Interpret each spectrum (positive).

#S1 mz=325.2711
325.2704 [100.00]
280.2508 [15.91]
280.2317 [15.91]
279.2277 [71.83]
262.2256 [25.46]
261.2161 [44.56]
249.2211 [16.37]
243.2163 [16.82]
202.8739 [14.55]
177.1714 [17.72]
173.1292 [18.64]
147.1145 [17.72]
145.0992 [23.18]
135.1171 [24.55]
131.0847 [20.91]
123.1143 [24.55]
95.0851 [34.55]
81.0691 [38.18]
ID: Tentative composition C20H37O3+. Elutes at 7.9 min.

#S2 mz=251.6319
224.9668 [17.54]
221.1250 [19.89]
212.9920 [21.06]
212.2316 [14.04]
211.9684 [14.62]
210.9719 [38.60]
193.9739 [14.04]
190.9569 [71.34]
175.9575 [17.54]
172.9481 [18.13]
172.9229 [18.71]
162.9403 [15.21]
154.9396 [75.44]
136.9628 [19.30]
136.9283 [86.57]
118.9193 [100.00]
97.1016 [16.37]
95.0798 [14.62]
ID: Reads as inorganic or metal-containing ion. A better scan would help confirm this. Elutes at 8.0 min.

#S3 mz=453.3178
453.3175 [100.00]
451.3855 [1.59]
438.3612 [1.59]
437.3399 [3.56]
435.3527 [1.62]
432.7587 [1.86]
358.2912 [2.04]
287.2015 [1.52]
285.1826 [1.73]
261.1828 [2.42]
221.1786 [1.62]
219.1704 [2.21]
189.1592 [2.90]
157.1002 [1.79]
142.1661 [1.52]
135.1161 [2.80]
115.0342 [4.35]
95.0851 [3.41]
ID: Tentative composition C24H46NaO6+. Elutes at 8.0 min.

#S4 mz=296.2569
296.2530 [38.28] (C18H34NO2+ (precursor))
294.1568 [3.52]
279.2463 [31.23]
278.2442 [100.00] (C18H32NO+)
272.1640 [3.37]
266.1593 [4.69]
261.1388 [4.40]
249.1048 [4.99]
208.2031 [3.52]
208.1439 [4.40]
201.0049 [3.37]
191.1495 [4.10]
184.0954 [3.52]
172.9344 [4.25]
157.0072 [4.84]
135.1136 [4.69]
120.9332 [5.57]
95.0849 [4.40] (C7H11+)
ID: Likely formula C18H33NO2 ([M+H]+, ion C18H34NO2+). Elutes at 8.1 min.

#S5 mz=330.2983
330.2987 [41.09] (C19H40NO3+ (precursor))
314.2916 [2.63]
313.2919 [14.75]
312.2876 [100.00] (C19H38NO2+)
295.2826 [3.61]
294.2757 [9.43] (C19H36NO+)
271.2774 [2.16]
270.2765 [12.95] (C17H36NO+)
253.2719 [3.59]
252.2664 [18.55] (C17H34N+)
240.2688 [3.28]
212.2351 [7.14] (C14H30N+)
119.0840 [30.49] (C9H11+)
117.0672 [2.40]
102.0537 [3.64]
95.0850 [3.25]
81.0701 [3.97]
ID: Tentatively the lipid Cer 19:0;O2 (C19H39NO3, [M+H]+). Elutes at 8.1 min.

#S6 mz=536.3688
536.3688 [57.96] (C27H55NO7P+ (precursor))
534.2926 [6.90]
533.2802 [15.21]
519.3579 [3.99]
511.3565 [3.91]
487.7931 [3.66]
339.2923 [6.32]
194.9989 [14.14]
186.0756 [3.82]
185.0753 [8.48]
184.0708 [100.00] (C5H15NO4P+)
166.0609 [3.57]
136.9286 [6.48]
124.9970 [5.73]
111.1149 [5.24] (C8H15+)
95.0855 [4.41] (C7H11+)
86.0993 [3.74]
82.0574 [3.74]
ID: Likely formula C27H54NO7P ([M+H]+, ion C27H55NO7P+). Elutes at 8.1 min.

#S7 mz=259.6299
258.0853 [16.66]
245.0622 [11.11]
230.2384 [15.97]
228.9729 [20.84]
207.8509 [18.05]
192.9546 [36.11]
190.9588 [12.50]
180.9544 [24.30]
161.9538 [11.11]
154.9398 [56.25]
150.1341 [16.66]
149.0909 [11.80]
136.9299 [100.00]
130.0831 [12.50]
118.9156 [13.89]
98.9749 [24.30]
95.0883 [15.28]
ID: Reads as inorganic or metal-containing ion. A better scan would help confirm this. Elutes at 7.6 min.

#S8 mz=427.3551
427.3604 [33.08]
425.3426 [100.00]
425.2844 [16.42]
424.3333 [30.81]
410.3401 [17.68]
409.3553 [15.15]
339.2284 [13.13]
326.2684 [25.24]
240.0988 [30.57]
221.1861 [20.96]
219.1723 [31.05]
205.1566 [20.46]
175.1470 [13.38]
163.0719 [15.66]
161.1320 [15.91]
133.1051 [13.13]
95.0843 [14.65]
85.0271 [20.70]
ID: Tentative composition C29H47O2+. Elutes at 7.6 min.

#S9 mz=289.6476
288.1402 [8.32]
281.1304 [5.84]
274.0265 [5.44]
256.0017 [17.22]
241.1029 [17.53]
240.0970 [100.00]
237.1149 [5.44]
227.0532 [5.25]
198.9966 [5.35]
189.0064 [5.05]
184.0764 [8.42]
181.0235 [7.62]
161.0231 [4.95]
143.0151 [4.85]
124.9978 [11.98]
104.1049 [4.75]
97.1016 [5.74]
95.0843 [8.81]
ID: Unassigned. Elutes at 7.7 min.

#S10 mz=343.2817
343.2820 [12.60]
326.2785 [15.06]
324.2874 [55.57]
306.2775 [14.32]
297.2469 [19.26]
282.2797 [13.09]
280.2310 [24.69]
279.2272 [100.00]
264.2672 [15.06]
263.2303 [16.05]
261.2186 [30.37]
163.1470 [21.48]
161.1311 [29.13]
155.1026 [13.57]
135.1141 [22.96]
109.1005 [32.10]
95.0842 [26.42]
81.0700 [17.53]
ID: Tentative composition C20H39O4+. Much of the strong signal is not assigned to this ion. Elutes at 7.9 min.

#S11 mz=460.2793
460.2794 [100.00] (C21H44NNaO6P+ (precursor))
458.3300 [1.84]
458.2816 [3.62]
457.7751 [5.94]
457.2654 [1.81]
441.3338 [2.76]
433.2052 [4.29]
418.2379 [5.70]
417.2361 [41.06] (C19H39NaO6P+)
399.2231 [3.65] (C19H37NaO5P+)
247.1694 [1.87]
210.9656 [5.58]
192.9529 [1.90]
190.9589 [1.93]
176.9900 [14.37] (C3H7NaO5P+)
172.9515 [2.21]
136.9317 [2.18]
120.9639 [2.21]
ID: Likely formula C21H44NO6P ([M+Na]+, ion C21H44NNaO6P+). Elutes at 7.8 min.

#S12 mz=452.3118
452.3123 [100.00] (C22H47NO6P+ (precursor))
435.3004 [1.14]
434.3022 [4.37] (C22H45NO5P+)
409.2722 [1.88]
378.2747 [4.44] (C19H41NO4P+)
299.3102 [2.85]
298.3088 [14.90] (C19H40NO+)
281.3011 [9.36]
280.2975 [41.19] (C19H38N+)
198.0484 [3.18]
180.0312 [2.20]
162.0200 [1.91]
155.0085 [4.49] (C3H8O5P+)
142.0238 [2.00]
98.9848 [0.90]
97.1016 [0.88]
ID: Tentatively the lipid LPE O-17:1 (C22H46NO6P, [M+H]+). Elutes at 8.2 min.

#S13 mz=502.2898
502.2871 [100.00] (C23H46NNaO7P+ (precursor))
499.7824 [5.14]
493.2206 [5.98]
475.2100 [10.80]
467.2789 [12.26]
460.2514 [12.89]
459.2466 [58.89] (C21H41NaO7P+)
451.7926 [4.72]
443.2624 [5.35]
442.3419 [5.14]
441.2381 [7.34]
365.3040 [29.66]
340.2993 [5.14]
339.2878 [11.63] (C21H39O3+)
314.2728 [7.55]
313.2724 [31.76] (C19H37O3+)
195.0007 [5.03] (C3H9NaO6P+)
120.9645 [9.96]
ID: Tentatively the lipid LPE 18:1 (C23H46NO7P, [M+Na]+). Elutes at 7.9 min.

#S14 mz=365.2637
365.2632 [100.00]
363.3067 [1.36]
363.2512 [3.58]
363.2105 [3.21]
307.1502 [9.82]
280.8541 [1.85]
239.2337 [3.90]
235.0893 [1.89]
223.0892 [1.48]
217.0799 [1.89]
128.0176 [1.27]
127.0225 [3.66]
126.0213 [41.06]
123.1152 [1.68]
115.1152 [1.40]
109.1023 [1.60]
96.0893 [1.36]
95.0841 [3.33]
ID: Tentative composition C20H38NaO4+. Another ion of the same compound would help confirm this. Elutes at 7.9 min.

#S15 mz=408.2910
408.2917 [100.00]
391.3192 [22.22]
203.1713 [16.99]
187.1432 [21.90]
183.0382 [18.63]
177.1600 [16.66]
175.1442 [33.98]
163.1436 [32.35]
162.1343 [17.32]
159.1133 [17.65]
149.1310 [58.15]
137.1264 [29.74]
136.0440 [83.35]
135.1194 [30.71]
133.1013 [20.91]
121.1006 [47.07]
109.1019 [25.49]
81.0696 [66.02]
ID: Tentative composition C24H42NO2S+. Elutes at 8.1 min.

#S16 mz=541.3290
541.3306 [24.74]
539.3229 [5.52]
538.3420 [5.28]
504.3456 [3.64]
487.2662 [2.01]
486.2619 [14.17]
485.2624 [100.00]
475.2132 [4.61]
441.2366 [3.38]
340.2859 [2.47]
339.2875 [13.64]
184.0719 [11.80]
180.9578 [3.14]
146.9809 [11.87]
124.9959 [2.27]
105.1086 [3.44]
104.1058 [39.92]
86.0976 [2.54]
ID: Mass differences fit C4H8 to 485.2624. Low-mass fragments fit 104.1058 C5H14NO+. Elutes at 7.8 min.

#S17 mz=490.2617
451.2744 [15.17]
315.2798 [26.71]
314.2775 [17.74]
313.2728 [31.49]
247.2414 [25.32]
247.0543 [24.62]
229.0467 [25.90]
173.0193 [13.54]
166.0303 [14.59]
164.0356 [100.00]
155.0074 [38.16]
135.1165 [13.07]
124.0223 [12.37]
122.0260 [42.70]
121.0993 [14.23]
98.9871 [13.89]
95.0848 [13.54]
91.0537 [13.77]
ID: Low-mass fragments fit 135.1165 C10H15+, 95.0848 C7H11+, 91.0537 C7H7+. Elutes at 7.9 min.

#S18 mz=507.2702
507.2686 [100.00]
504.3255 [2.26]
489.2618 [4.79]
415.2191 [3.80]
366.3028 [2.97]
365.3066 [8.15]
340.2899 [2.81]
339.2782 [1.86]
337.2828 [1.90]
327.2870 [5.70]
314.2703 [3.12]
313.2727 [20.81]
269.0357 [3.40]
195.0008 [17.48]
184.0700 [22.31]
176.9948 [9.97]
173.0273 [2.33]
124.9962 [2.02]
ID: No annotation. Elutes at 7.9 min.

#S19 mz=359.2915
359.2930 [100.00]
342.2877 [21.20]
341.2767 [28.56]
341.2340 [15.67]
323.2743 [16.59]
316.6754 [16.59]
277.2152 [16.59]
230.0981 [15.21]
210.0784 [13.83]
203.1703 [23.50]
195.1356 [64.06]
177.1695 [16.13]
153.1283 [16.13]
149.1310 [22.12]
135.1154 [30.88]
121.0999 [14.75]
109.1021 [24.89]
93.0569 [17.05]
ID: The ion is C24H39O2+. A better scan would help confirm this. Elutes at 8.1 min.

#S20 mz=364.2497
364.2532 [39.87]
362.2975 [10.14]
362.2388 [5.07]
361.9976 [4.65]
351.7053 [4.23]
347.2514 [5.35]
347.2153 [4.65]
321.1785 [4.93]
307.2582 [9.86]
239.2268 [5.77]
127.0265 [5.21]
126.0204 [100.00] (C2H8NO3S+)
124.1181 [7.89]
123.1172 [6.90]
109.0973 [5.91]
97.0989 [3.94]
95.0860 [13.10]
84.0870 [5.07]
ID: Likely Tau-C16:0, CCCCCCCCCCCCCCCC(=O)NCCS(=O)(=O)O or a close isomer (C18H37NO4S, [M+H]+). Class: Fatty Acyls. Elutes at 8.0 min.
Candidates for C18H37NO4S [M+H]+, with the chance of each: Tau-C16:0, CCCCCCCCCCCCCCCC(=O)NCCS(=O)(=O)O 28% | something else 72%

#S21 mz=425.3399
425.3367 [87.35] (C29H45O2+ (precursor))
408.3329 [27.17]
407.3309 [71.68]
245.1900 [25.29]
221.1895 [22.49] (C15H25O+)
217.1562 [22.72] (C15H21O+)
205.1555 [100.00] (C14H21O+)
201.1722 [19.91]
191.1396 [31.62]
187.1490 [22.95]
161.1283 [37.01]
159.1144 [28.10] (C12H15+)
147.1162 [33.25] (C11H15+)
135.1152 [19.91] (C10H15+)
125.0947 [20.37] (C8H13O+)
119.0816 [19.20]
107.0852 [36.06] (C8H11+)
95.0835 [24.58] (C7H11+)
ID: Likely formula C29H44O2 ([M+H]+, ion C29H45O2+). Elutes at 8.1 min.

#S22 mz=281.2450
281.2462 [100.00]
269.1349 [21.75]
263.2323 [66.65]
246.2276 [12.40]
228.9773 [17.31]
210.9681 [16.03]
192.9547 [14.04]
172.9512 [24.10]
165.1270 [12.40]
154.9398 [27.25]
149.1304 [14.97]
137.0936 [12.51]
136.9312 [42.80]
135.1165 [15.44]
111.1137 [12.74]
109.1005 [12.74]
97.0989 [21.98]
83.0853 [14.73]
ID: Tentative composition C18H33O2+. Elutes at 7.7 min.

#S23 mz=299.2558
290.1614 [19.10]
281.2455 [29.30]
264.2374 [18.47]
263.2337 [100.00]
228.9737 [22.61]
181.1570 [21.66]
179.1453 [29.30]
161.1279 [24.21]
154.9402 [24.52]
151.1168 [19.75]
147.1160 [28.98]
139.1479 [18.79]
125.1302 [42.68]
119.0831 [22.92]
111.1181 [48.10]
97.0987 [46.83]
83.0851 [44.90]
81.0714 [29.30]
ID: Tentative composition C18H35O3+. Much of the strong signal is not assigned to this ion. Elutes at 7.8 min.

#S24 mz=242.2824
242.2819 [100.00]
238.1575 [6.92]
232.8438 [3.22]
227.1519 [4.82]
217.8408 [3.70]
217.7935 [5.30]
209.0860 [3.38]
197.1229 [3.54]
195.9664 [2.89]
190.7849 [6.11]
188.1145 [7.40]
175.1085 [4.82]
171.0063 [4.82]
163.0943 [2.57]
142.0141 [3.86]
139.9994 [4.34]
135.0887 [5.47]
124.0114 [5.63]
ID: Tentative composition C16H36N+. A better scan would help confirm this. Elutes at 7.7 min.

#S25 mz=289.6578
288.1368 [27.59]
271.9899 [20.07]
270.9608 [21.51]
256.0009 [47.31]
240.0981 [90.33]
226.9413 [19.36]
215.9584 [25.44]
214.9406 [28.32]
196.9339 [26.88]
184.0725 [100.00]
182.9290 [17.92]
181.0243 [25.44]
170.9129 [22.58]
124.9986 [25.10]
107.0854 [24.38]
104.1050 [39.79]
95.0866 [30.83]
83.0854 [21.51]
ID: Low-mass fragments fit 83.0854 C6H11+. Elutes at 7.8 min.

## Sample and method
Sample origin: Mus musculus
Acquired on: maXis
Preparation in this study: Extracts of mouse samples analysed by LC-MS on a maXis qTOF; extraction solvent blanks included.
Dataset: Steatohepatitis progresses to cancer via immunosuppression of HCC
